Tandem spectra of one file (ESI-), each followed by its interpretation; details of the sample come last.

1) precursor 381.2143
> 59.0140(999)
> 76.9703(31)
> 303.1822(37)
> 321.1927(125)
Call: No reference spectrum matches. Formula candidates: C17H33O9- (79% of fragment height). Under C17H33O9-: fragment formulas: 321.1927 C15H29O7-, 59.0140 C2H3O2-. Precursor loses C2H4O2 to 321.1927. Retention time: 779 s. CE 40.

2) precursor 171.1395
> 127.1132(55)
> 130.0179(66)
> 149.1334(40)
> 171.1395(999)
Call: Likely formula C10H20O2 ([M-H]-, ion C10H19O2-). The spectrum may be mixed. Retention time: 779 s. CE 40.

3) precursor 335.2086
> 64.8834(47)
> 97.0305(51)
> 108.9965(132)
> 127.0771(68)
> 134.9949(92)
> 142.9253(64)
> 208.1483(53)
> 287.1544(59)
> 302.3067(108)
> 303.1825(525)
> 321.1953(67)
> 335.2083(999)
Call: Tentative composition C16H31O7-. Another ion of the same compound would help confirm this. Retention time: 780 s. CE 40.
Peaks: 335.2083 C16H31O7- precursor; 303.1825 C15H27O6- loss of CH4O; 208.1483 C13H20O2-•; 134.9949 C3H3O6-; 127.0771 C7H11O2-; 97.0305 C5H5O2-

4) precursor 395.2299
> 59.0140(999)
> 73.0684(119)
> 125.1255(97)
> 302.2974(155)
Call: Tentative composition C18H35O9-. A better scan would help confirm this. Retention time: 781 s. CE 40.
Peaks: 59.0140 C2H3O2-

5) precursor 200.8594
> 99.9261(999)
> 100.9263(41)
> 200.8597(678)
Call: Reads as inorganic or metal-containing ion. A better scan would help confirm this. Retention time: 782 s. CE 40.

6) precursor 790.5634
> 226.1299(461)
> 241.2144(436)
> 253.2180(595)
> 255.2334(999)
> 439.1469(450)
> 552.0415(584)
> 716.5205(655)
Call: Tentative composition C42H81NO10P-. Retention time: 782 s. CE 40.

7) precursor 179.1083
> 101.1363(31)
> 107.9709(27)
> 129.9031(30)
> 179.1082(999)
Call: Tentative composition C11H15O2-. Retention time: 783 s. CE 40.

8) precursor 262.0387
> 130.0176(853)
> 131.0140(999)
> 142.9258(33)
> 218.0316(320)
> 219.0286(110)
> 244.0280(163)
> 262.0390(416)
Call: Reads as metal adduct ion. Retention time: 783 s. CE 40.

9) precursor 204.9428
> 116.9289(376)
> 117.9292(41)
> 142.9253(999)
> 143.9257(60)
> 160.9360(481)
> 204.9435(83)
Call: Reads as inorganic or metal-containing ion. Retention time: 784 s. CE 40.

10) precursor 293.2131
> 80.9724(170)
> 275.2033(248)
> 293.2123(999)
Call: Composition C18H29O3-; not identified further. A better scan would help confirm this. Retention time: 784 s. CE 40.
Peaks: 293.2123 C18H29O3- precursor; 275.2033 C18H27O2- loss of H2O

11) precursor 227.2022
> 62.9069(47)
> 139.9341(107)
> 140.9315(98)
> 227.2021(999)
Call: Composition C14H27O2-; not identified further. Retention time: 785 s. CE 40.

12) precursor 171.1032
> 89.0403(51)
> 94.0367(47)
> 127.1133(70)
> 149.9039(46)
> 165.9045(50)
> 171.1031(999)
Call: Composition C9H15O3-; not identified further. The spectrum may be mixed. Retention time: 788 s. CE 40.

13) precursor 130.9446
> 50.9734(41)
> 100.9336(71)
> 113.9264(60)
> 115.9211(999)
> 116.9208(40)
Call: Reads as inorganic or metal-containing ion. Retention time: 788 s. CE 40.

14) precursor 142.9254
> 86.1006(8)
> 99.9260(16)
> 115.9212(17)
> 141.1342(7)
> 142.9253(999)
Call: Reads as inorganic or metal-containing ion. Retention time: 788 s. CE 40.

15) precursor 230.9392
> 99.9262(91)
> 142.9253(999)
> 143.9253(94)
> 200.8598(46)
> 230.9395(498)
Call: Reads as inorganic or metal-containing ion. Retention time: 788 s. CE 40.

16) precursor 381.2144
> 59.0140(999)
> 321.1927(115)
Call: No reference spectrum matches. Formula candidates: C17H33O9- (84% of fragment height). Under C17H33O9-: peaks explained: 321.1927 C15H29O7-, 59.0140 C2H3O2-. Precursor loses C2H4O2 to 321.1927. Retention time: 789 s. CE 40.

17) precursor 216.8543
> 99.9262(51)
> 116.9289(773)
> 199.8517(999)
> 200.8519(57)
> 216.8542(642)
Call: Reads as inorganic or metal-containing ion. Retention time: 789 s. CE 40.

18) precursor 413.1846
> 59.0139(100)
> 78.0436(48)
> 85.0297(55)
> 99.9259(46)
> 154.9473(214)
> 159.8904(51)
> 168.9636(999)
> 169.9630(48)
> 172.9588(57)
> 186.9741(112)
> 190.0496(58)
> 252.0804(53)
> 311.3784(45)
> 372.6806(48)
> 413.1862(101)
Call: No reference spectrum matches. No formula scored well. Retention time: 789 s. CE 40.

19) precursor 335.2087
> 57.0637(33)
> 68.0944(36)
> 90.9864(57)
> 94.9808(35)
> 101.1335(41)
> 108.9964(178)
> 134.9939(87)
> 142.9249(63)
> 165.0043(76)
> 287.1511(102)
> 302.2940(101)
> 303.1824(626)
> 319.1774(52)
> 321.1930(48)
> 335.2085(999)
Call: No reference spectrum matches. Formula candidates: C16H31O7- (57% of fragment height). Top candidate: [M-H]- of C16H32O7. Under C16H31O7-: fragment formulas: 321.1930 C15H29O7-, 319.1774 C15H27O7-, 303.1824 C15H27O6-, 287.1511 C14H23O6-, 165.0043 C4H5O7-, 134.9939 C3H3O6-, 101.1335 C7H17-. Precursor loses CH4O to 303.1824. The spectrum may be mixed. Retention time: 791 s. CE 40.

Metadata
Organism: Mus musculus
Acquired on: Thermo Q Exactive HF hybrid Orbitrap
Material: anterior cingulate cortex
Genotype: wild type
Strain: FVB129 (wild-type control for FMR1)
Sample metadata: chromatography: Reversed phase; Thermo Hypersil GOLD aQ (100 x 2.1mm,1.9um); treatment: WT
Data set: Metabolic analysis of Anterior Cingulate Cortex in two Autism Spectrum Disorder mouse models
